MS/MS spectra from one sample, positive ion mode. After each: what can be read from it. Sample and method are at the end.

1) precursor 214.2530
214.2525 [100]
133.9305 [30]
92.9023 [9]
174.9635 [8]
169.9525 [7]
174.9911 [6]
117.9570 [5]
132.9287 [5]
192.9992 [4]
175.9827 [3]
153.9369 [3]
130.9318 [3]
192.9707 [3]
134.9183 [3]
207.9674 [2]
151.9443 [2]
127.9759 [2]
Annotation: Composition C14H32N+; not identified further. Elutes at 14.7 min.

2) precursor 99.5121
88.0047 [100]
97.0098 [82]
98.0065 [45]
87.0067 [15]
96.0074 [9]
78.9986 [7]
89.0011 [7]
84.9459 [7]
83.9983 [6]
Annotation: No formula scored well. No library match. Elutes at 8.8 min.

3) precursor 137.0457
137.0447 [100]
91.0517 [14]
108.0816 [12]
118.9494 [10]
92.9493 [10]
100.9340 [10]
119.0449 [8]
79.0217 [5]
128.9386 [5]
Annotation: Ion formula probably C5H5N4O+. Elutes at 0.5 min.

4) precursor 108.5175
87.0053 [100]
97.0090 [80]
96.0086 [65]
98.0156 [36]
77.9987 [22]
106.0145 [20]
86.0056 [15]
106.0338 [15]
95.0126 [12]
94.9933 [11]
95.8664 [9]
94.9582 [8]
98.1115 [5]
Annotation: No formula scored well. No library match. Elutes at 8.9 min.

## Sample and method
Sample origin: Homo sapiens
Instrument: maXis 4G
Preparation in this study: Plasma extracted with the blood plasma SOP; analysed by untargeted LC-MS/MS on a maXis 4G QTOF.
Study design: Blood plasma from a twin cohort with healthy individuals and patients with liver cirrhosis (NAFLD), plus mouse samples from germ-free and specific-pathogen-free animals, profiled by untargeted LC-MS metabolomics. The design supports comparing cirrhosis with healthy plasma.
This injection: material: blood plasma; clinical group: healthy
Study: Nobel twin study blood plasma
Tags: blood, serum, twins, NAFLD, Cirrhosis
Accession: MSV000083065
